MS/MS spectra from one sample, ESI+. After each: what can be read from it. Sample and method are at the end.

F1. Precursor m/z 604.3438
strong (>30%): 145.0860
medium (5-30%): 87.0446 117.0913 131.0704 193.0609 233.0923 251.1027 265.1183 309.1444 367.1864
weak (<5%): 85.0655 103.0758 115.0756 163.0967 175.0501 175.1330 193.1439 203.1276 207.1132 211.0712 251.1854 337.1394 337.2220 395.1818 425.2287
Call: Fragments with one fitting formula: 145.0860 C7H13O3+, 131.0704 C6H11O3+, 117.0913 C6H13O2+, 87.0446 C4H7O2+. Retention time: 9.1 min.

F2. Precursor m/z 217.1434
strong (>30%): 97.1016 [C7H13+] 107.0859 [C8H11+] 125.0962 [C8H13O+ (loss of C3H8O3)] 203.1277 [C10H19O4+ (loss of CH2)]
medium (5-30%): 79.0549 [C6H7+] 81.0705 [C6H9+] 83.0861 [C6H11+] 93.0704 [C7H9+] 129.0700 [C10H9+ (loss of CH12O4)] 135.0805 [C9H11O+ (loss of C2H10O3)] 153.0910 [C9H13O2+ (loss of C2H8O2)] 157.0650 157.1015 157.1221 [C9H17O2+ (*CCCCCCCC(=O)OC)]
weak (<5%): 91.0547 105.0702 109.1014 111.0807 117.0701 119.0858 131.0856 133.1012 143.0855 143.1066 147.0804 159.1167 161.0960 171.1015 [C9H15O3+ (loss of C2H6O)] 171.1169 175.0754 175.1118 185.0961 185.1171 [C10H17O3+ (loss of CH4O)] 189.0908 189.1273 199.1118
Call: [M+H]+ of C11H20O4, probably Dimethyl azelate, COC(=O)CCCCCCCC(=O)OC. Likely class: Fatty Acyls. Confidence 0.70. Retention time: 9.1 min.
Chance of each structure for C11H20O4 [M+H]+: 70% Dimethyl azelate, COC(=O)CCCCCCCC(=O)OC | 4% 10-Methoxy-10-oxodecanoic acid, COC(=O)CCCCCCCCC(=O)O | 26% not listed

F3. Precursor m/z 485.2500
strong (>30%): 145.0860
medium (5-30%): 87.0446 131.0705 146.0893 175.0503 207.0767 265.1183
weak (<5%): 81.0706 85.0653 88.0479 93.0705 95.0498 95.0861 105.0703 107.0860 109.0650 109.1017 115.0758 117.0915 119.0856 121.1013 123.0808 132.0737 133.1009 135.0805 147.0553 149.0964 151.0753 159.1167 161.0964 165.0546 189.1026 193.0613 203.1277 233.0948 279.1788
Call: Fragments with one fitting formula: 145.0860 C7H13O3+, 131.0705 C6H11O3+, 87.0446 C4H7O2+. Retention time: 9.1 min.

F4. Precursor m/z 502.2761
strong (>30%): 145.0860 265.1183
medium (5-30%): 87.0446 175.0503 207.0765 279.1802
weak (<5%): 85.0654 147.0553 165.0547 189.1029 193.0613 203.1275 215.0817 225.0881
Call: Fragments with one fitting formula: 145.0860 C7H13O3+, 87.0446 C4H7O2+. Retention time: 9.1 min.

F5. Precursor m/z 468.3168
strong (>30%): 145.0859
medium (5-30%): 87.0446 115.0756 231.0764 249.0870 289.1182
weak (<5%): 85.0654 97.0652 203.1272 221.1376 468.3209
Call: Formula candidates: C22H46NO9+, score 0.39. Fragments with one fitting formula: 145.0859 C7H13O3+, 115.0756 C6H11O2+, 87.0446 C4H7O2+. Retention time: 9.2 min.

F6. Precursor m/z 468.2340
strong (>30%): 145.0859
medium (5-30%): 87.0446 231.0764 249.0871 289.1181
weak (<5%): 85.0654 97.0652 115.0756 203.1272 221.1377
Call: Fragments with one fitting formula: 145.0859 C7H13O3+, 87.0446 C4H7O2+. Retention time: 9.2 min.

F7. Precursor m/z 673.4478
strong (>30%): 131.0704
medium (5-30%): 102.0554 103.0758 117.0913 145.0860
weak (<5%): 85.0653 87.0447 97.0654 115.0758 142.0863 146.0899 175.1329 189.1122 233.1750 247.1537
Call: Formula candidates: C31H65N2O13+, score 0.22. Fragments with one fitting formula: 145.0860 C7H13O3+, 131.0704 C6H11O3+, 117.0913 C6H13O2+, 103.0758 C5H11O2+, 102.0554 C4H8NO2+. Retention time: 9.2 min.

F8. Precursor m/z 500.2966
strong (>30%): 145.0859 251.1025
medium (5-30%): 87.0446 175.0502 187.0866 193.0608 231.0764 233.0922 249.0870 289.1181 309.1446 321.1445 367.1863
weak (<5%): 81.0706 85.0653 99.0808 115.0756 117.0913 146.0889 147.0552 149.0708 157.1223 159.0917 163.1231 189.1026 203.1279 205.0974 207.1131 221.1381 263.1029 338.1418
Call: Fragments with one fitting formula: 145.0859 C7H13O3+, 87.0446 C4H7O2+. Retention time: 9.2 min.

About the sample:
Source given for the study: environmental samples
MS platform: Q Exactive
Study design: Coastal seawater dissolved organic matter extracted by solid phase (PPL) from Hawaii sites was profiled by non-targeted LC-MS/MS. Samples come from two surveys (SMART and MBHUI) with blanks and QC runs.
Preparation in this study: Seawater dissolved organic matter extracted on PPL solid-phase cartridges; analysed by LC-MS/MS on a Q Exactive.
Extract: PPL solid phase extraction
Setting: coastal survey (MBHUI)
Material: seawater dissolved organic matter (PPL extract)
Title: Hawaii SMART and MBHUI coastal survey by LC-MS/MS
